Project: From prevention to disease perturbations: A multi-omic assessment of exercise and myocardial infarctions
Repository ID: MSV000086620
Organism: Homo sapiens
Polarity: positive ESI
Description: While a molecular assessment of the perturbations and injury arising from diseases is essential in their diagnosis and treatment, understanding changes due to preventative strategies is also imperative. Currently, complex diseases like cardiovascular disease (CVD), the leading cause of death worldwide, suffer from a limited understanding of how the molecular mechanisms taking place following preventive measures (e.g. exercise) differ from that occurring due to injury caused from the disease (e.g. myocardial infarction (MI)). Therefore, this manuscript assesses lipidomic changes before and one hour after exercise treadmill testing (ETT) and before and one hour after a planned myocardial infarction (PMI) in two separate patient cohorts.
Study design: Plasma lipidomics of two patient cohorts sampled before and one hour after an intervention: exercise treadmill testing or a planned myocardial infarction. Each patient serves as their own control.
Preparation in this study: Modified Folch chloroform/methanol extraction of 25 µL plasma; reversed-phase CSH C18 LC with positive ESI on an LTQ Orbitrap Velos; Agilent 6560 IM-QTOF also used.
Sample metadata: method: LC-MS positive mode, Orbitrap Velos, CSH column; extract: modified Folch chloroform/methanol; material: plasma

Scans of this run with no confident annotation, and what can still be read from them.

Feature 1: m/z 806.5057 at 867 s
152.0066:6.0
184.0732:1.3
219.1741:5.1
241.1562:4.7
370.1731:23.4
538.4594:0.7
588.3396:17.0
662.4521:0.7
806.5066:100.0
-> [M+Na]+ of C48H69N3O6; a weak lead is CC(C)Cc1cc(Cn2c(=O)n(Cc3cc(CC(C)C)c(O)c(C(C)(C)C)c3)c(=O)n(Cc3cc(CC(C)C)c(O)c(C(C)(C)C)c3)c2=O)cc(C(C)(C)C)c1O or something close to it. Likely class: Benzene and substituted derivatives.
Chance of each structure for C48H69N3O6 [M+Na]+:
- Irganox 3114, CC(C)(C)c1cc(Cn2c(=O)n(Cc3cc(C(C)(C)C)c(O)c(C(C)(C)C)c3)c(=O)n(Cc3cc(C(C)(C)C)c(O)c(C(C)(C)C)c3)c2=O)cc(C(C)(C)C)c1O 30%
- CC(C)Cc1cc(Cn2c(=O)n(Cc3cc(CC(C)C)c(O)c(C(C)(C)C)c3)c(=O)n(Cc3cc(CC(C)C)c(O)c(C(C)(C)C)c3)c2=O)cc(C(C)(C)C)c1O 3%
- not listed 67%

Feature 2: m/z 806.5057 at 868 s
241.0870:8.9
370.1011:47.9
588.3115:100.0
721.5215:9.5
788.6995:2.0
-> Best ion formula, uncertain: C48H69N3NaO6+. A better scan would help confirm this.

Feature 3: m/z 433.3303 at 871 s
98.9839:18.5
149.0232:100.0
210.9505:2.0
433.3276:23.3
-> Best ion formula, uncertain: C27H45O4+.
Chance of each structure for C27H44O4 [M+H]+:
- 2-O-decyl 1-O-nonyl benzene-1,2-dicarboxylate, CCCCCCCCCCOC(=O)c1ccccc1C(=O)OCCCCCCCCC 16%
- not listed 84%

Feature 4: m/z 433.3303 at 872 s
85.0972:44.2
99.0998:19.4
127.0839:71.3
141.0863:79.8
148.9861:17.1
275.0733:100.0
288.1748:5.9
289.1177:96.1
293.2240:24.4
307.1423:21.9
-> Best ion formula, uncertain: C27H45O4+. A better scan would help confirm this. Some main peaks are unassigned, so the spectrum may be mixed.

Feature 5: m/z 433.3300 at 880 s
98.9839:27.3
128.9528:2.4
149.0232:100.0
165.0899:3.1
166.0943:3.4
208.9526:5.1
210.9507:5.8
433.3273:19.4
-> Best ion formula, uncertain: C27H45O4+.
Chance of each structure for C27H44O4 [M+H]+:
- 2-O-decyl 1-O-nonyl benzene-1,2-dicarboxylate, CCCCCCCCCCOC(=O)c1ccccc1C(=O)OCCCCCCCCC 16%
- not listed 84%

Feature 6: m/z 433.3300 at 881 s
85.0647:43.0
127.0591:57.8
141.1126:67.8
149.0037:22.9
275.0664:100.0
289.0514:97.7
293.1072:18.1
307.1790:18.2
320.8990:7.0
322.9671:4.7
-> Best ion formula, uncertain: C27H45O4+. A better scan would help confirm this. Some main peaks are unassigned, so the spectrum may be mixed.

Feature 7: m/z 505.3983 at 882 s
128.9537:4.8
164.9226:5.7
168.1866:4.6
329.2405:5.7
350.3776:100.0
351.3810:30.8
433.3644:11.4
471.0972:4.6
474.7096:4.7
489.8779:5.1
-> Best ion formula, uncertain: C30H53N2O4+. A better scan would help confirm this.
Chance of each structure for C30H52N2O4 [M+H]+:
- N-epsilon-Lithocholyllysine, CC(CCC(=O)NCCCCC(N)C(=O)O)C1CCC2C3CCC4CC(O)CCC4(C)C3CCC12C 10%
- not listed 90%

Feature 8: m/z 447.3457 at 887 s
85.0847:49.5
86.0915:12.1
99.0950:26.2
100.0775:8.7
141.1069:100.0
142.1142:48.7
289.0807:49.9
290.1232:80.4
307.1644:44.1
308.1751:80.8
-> Best ion formula, uncertain: C28H47O4+. A better scan would help confirm this. Some main peaks are unassigned, so the spectrum may be mixed.
